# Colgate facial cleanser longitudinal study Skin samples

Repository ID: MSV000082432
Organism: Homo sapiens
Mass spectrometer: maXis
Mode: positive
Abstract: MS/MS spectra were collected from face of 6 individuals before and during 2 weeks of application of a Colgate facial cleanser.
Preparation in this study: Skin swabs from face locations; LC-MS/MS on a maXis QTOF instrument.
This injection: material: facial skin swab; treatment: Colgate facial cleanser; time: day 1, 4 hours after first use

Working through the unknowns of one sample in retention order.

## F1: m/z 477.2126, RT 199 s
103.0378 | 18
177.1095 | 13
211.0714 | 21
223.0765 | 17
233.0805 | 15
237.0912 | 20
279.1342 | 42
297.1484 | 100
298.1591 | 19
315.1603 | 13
Best ion formula, uncertain: C25H33O9+. (p = 0.67).
Peak formulas, by exact mass: 315.1603: C19H23O4+; 297.1484: C19H21O3+; 237.0912: C16H13O2+; 233.0805: C13H13O4+; 223.0765: C15H11O2+; 103.0378: C4H7O3+

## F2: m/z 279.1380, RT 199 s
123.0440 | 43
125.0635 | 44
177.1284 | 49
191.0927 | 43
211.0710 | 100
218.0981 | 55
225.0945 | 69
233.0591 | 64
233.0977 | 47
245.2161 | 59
Precursor loses C2H6O to 233.0977. Formula: undetermined. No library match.

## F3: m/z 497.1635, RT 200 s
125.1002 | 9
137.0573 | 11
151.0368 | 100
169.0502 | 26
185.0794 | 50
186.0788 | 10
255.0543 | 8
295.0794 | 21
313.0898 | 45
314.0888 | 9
Ion formula C23H29O12+; adduct and structure open. A better scan would help confirm this. (p = 0.94).
Peak formulas, by exact mass: 313.0898: C14H17O8+; 295.0794: C14H15O7+; 185.0794: C9H13O4+; 169.0502: C8H9O4+
Ranked candidates for C23H28O12 [M+H]+: COc1cc(C(=O)OCC2OC(Oc3cc(OC)c(OC)c(OC)c3)C(O)C(O)C2O)ccc1O (11%); none of these (89%)

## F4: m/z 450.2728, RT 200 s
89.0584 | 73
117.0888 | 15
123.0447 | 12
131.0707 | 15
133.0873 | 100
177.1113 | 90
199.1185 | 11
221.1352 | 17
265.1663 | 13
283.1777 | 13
Small ions: 123.0447 C7H7O2+, 89.0584 C4H9O2+. Formula: undetermined. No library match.

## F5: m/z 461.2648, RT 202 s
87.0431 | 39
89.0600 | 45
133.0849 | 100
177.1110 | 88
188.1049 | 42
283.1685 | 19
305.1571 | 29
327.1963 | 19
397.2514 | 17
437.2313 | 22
Precursor loses CH2O2 + H2O to 397.2514. Small ions: 89.0600 C4H9O2+, 87.0431 C4H7O2+. Ranked ion formulas (unconfirmed): C23H42O7P+ (score 0.42, explains 80%). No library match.

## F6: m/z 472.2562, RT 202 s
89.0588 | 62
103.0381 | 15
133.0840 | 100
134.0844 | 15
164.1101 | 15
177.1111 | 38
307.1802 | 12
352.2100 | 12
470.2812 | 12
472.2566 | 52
Small ions: 103.0381 C4H7O3+, 89.0588 C4H9O2+. Formula: undetermined. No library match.

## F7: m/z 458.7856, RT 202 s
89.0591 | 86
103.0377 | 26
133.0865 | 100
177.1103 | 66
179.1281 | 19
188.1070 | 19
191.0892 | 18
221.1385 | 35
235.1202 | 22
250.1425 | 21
Small ions: 103.0377 C4H7O3+, 89.0591 C4H9O2+. Formula: undetermined. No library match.

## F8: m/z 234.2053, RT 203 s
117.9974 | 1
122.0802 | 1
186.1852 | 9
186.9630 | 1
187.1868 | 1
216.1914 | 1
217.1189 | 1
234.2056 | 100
Ion C12H28NO3+, likely [M+H]+ of C12H27NO3; structure open. A better scan would help confirm this. (p = 0.77).
Peak formulas, by exact mass: 234.2056: C12H28NO3+ (precursor); 186.1852: C11H24NO+ loss of CH4O2; 122.0802: C4H12NO3+
Ranked candidates for C12H27NO3 [M+H]+: N,N-bis(2-hydroxyethyl)octan-1-amine oxide, CCCCCCCC[N+]([O-])(CCO)CCO (41%); none of these (59%)
